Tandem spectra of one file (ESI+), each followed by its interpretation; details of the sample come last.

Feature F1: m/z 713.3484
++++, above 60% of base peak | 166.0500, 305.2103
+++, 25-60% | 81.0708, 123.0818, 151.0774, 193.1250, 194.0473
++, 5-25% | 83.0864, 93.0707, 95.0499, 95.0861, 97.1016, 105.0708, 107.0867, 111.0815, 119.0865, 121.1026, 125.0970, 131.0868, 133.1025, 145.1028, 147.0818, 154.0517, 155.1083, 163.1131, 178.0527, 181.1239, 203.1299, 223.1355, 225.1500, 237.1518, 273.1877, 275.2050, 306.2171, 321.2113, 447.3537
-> By mass alone: 125.0970 C8H13O+, 119.0865 C9H11+, 105.0708 C8H9+, 97.1016 C7H13+, 95.0861 C7H11+, 95.0499 C6H7O+, 93.0707 C7H9+, 83.0864 C6H11+, 81.0708 C6H9+. Formula: undetermined. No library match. Observed at 271 s.

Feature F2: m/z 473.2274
++++, above 60% of base peak | 347.2201 [C19H32NaO4+]
+++, 25-60% | 148.9975 [C2H7NaO4P+], 473.2271 [C21H39NaO8P+ precursor]
++, 5-25% | 121.0658 [C8H9O+], 145.1027, 348.2298
+, below 5% | 348.1915, 438.2625
-> Ion formula probably C21H39NaO8P+. Estimated probability 0.51. Observed at 272 s.
Ranked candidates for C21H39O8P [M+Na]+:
CCC=CCCCCCCCC(=O)OC(COC(=O)CCC)COP(=O)(O)OCC 0.10
none of these 0.90

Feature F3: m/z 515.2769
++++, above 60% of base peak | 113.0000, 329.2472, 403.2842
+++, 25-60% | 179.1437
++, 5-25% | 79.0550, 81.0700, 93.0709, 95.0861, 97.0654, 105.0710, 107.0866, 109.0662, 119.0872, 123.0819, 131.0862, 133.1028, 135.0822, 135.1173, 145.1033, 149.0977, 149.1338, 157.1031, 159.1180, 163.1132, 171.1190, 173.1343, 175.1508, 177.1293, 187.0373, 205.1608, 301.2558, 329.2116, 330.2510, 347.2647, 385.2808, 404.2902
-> By mass alone: 135.1173 C10H15+, 131.0862 C10H11+, 97.0654 C6H9O+, 95.0861 C7H11+, 81.0700 C6H9+, 79.0550 C6H7+. Formula: undetermined. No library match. Observed at 273 s.

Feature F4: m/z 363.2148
++++, above 60% of base peak | 275.2003 [C18H27O2+], 363.2143 [C19H32NaO5+ precursor]
++, 5-25% | 79.0546 [C6H7+], 81.0701 [C6H9+], 90.9776, 91.0544 [C7H7+], 93.0701 [C7H9+], 95.0866, 105.0700 [C8H9+], 107.0857 [C8H11+], 109.1026, 119.0857 [C9H11+], 121.1029, 131.0873, 133.1013 [C10H13+], 135.1171 [C10H15+], 145.1012 [C11H13+], 147.1170 [C11H15+], 149.0256, 149.0963 [C10H13O+], 155.1070 [C9H15O2+], 159.1192, 161.1351, 173.1198, 173.1346, 177.1302, 195.1386 [C12H19O2+], 257.1939, 276.2043, 299.1093
+, below 5% | 125.0974, 157.1031, 163.1138, 247.2077, 265.1447 [C15H21O4+], 275.1737
-> C19H32NaO5+; most likely C19H32O5 as [M+Na]+. No structure assigned. This scan alone may not settle the call. Estimated probability 0.84. Observed at 273 s.

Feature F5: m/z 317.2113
++++, above 60% of base peak | 109.1013 [C8H13+], 119.0856 [C9H11+], 137.0962 [C9H13O+], 151.0755 [C9H11O2+], 317.2107 [C20H29O3+ precursor]
+++, 25-60% | 81.0702 [C6H9+], 95.0503, 107.0855 [C8H11+], 113.0598 [C6H9O2+], 189.1274 [C13H17O+], 207.1413
++, 5-25% | 83.0864 [C6H11+], 91.0550 [C7H7+], 93.0699 [C7H9+], 95.0867, 105.0710, 109.0660, 110.1057, 120.0901, 121.1027, 123.0809 [C8H11O+], 123.1184, 133.1029, 135.0826, 138.1008, 145.1030, 147.1186, 149.0982, 152.0804, 159.1191, 161.0985, 165.0933, 171.1191, 243.1418, 282.2804, 299.2054
-> C20H29O3+; most likely C20H28O3 as [M+H]+. No structure assigned. Estimated probability 0.78. Observed at 274 s.
Ranked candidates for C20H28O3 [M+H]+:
hydroxyretinoate, CC(C=CC1=C(C)C(O)CCC1(C)C)=CC=CC(C)=CC(=O)O 0.18
CC(C=CC1=C(C)C(=O)C(O)CC1(C)C)=CC=CC(C)=CCO 0.07
CC(C=CC=C(C)C=CC(=O)C1(C)CC(O)CC1(C)C)=CC=O 0.05
CC(C=CC=C(C)C=CC12OC1(C)CC(O)CC2(C)C)=CC=O (in silico) 0.03
none of these 0.67

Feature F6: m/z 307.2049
++++, above 60% of base peak | 105.0700 [C8H9+], 109.1012 [C8H13+], 133.1013 [C10H13+]
+++, 25-60% | 79.0551 [C6H7+], 81.0702 [C6H9+], 93.0708 [C7H9+], 95.0493 [C6H7O+], 97.0659, 107.0869, 109.0659, 119.0857 [C9H11+], 131.0872, 143.0858 [C11H11+], 145.1019 [C11H13+], 157.1012 [C12H13+], 159.1171 [C12H15+], 169.1012 [C13H13+], 171.1190, 182.1119, 197.1335 [C15H17+], 209.1356, 221.1361
++, 5-25% | 91.0548 [C7H7+], 95.0866 [C7H11+], 117.0707 [C9H9+], 121.0655 [C8H9O+], 121.1026, 135.0815 [C9H11O+], 161.0981, 173.1340, 183.1186, 207.1195, 259.1506, 275.2042, 289.1824, 291.1982
-> Ion formula probably C22H27O+. Estimated probability 0.81. Observed at 274 s.

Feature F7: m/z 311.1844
++++, above 60% of base peak | 209.1175 [C12H17O3+], 237.1125 [C13H17O4+]
++, 5-25% | 79.0551 [C6H7+], 81.0702 [C6H9+], 83.0863 [C6H11+], 84.9607, 93.0702 [C7H9+], 95.0493 [C6H7O+], 95.0855 [C7H11+], 105.0703 [C8H9+], 107.0618, 107.0857 [C8H11+], 109.1022 [C8H13+], 111.0452, 119.0869, 121.1014, 133.1012 [C10H13+], 145.1030, 147.1170 [C11H15+], 148.0889, 149.0980, 163.1137, 173.1349, 189.1131 [C9H17O4+], 192.9137, 210.1211, 220.9089, 223.1365, 238.1153, 248.9008, 255.1269, 266.9118, 275.2004, 293.1787, 293.2153, 311.1883 [C17H27O5+ precursor]
-> Ion formula probably C17H27O5+. Estimated probability 0.58. Observed at 275 s.

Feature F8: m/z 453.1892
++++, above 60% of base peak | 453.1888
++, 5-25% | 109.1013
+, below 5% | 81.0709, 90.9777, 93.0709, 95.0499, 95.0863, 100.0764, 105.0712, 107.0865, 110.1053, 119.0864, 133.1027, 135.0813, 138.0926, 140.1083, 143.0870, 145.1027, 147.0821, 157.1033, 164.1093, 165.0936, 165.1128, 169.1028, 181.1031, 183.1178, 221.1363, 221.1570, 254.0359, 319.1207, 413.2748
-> Ion formula C24H30NaO7+; adduct and structure open. Another ion of the same compound would help confirm this. Observed at 275 s.

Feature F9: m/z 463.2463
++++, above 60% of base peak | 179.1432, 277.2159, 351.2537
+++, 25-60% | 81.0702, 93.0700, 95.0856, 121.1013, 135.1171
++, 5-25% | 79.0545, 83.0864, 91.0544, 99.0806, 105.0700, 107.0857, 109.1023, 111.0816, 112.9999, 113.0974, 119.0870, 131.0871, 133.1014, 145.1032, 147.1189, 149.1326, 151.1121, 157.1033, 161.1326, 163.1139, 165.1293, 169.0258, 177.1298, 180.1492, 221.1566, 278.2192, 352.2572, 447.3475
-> By mass alone: 161.1326 C12H17+, 151.1121 C10H15O+, 149.1326 C11H17+, 135.1171 C10H15+, 133.1014 C10H13+, 107.0857 C8H11+, 105.0700 C8H9+, 99.0806 C6H11O+, 95.0856 C7H11+, 93.0700 C7H9+, 91.0544 C7H7+, 83.0864 C6H11+, 81.0702 C6H9+, 79.0545 C6H7+. Formula: undetermined. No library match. Observed at 275 s.

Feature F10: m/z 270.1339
++++, above 60% of base peak | 196.0970 [C10H14NO3+], 238.1077 [C12H16NO4+]
++, 5-25% | 178.0864 [C10H12NO2+], 197.1002, 225.1121 [C12H17O4+], 226.1232, 228.1259, 239.1108, 243.1492, 270.1337 [C13H20NO5+ precursor]
+, below 5% | 122.0966 [C8H12N+]
-> Ion formula probably C13H20NO5+. Estimated probability 0.60. Observed at 276 s.

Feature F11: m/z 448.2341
++++, above 60% of base peak | 133.0650 [C9H9O+]
+++, 25-60% | 297.1326 [C15H21O6+]
++, 5-25% | 105.0713, 107.0868, 113.0000, 134.0684, 167.1092, 169.0265, 279.1230 [C15H19O5+], 298.1415, 337.2789
+, below 5% | 109.0660, 121.1029, 129.0561, 151.0775, 390.1951
-> C24H34NO7+; most likely C24H30O7 as [M+NH4]+. No structure assigned. This scan alone may not settle the call. Estimated probability 0.86. Observed at 276 s.

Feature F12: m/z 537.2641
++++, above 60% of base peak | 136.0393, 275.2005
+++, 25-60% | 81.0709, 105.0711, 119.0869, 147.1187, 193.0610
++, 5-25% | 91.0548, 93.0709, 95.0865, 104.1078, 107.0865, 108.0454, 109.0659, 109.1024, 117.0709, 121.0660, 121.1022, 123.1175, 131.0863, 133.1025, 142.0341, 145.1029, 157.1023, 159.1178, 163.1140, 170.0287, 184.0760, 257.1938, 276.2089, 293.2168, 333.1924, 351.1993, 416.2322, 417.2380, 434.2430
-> By mass alone: 159.1178 C12H15+, 131.0863 C10H11+, 123.1175 C9H15+, 107.0865 C8H11+, 104.1078 C5H14NO+, 91.0548 C7H7+. Formula: undetermined. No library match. Observed at 277 s.

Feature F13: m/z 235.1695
++++, above 60% of base peak | 93.0700 [C7H9+], 235.1696 [C15H23O2+ precursor]
+++, 25-60% | 184.0935
++, 5-25% | 79.0546 [C6H7+], 81.0708 [C6H9+], 91.0553, 95.0503, 95.0857 [C7H11+], 105.0712, 107.0868, 109.1024, 119.0871, 121.1013, 131.0871, 133.1013 [C10H13+], 135.1189, 158.0620, 166.0842, 170.9600, 172.9801, 175.0906, 175.1499, 177.0573, 178.0522, 179.1095, 181.0527, 193.1015, 196.0638, 209.1208
+, below 5% | 83.0863 [C6H11+], 129.0574, 175.0755
-> C15H23O2+; most likely C15H22O2 as [M+H]+. No structure assigned. Estimated probability 0.86. Observed at 278 s.

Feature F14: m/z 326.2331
++++, above 60% of base peak | 98.9843
+++, 25-60% | 88.1122 [C5H14N+], 308.2217 [C18H30NO3+], 326.2328 [C18H32NO4+ precursor]
++, 5-25% | 79.0545 [C6H7+], 81.0701 [C6H9+], 83.0857 [C6H11+], 91.0543 [C7H7+], 93.0700 [C7H9+], 95.0493 [C6H7O+], 95.0856 [C7H11+], 105.0701 [C8H9+], 107.0858 [C8H11+], 109.0288 [C6H5O2+], 109.1013 [C8H13+], 111.0819, 119.0857 [C9H11+], 121.1013, 133.1014 [C10H13+], 135.1172 [C10H15+], 137.0962 [C9H13O+], 145.1014 [C11H13+], 147.1189, 161.0963 [C11H13O+], 174.9923, 179.1070 [C11H15O2+], 189.0939, 193.1227 [C12H17O2+], 207.1020, 225.1124 [C12H17O4+], 238.1443 [C13H20NO3+], 252.1598 [C14H22NO3+], 275.2006, 276.1962 [C17H26NO2+], 294.2059 [C17H28NO3+], 309.2253
-> C18H32NO4+; most likely C18H31NO4 as [M+H]+. No structure assigned. Estimated probability 0.81. Observed at 279 s.

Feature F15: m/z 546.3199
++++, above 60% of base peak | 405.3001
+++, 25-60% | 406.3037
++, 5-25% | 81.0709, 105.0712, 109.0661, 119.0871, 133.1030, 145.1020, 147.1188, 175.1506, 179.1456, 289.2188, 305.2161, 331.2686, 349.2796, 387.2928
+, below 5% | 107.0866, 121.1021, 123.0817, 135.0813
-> Ion formula probably C27H49NO8P+. This scan alone may not settle the call. Observed at 279 s.

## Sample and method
Source: Zea mays
Acquired on: Q-Exactive
Preparation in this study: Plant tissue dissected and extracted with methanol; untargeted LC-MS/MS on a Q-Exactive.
Treatment: untreated control
Extract: methanol
Material: corn plant tissue
Dataset: Corn-Bacillus Interaction V
Keywords: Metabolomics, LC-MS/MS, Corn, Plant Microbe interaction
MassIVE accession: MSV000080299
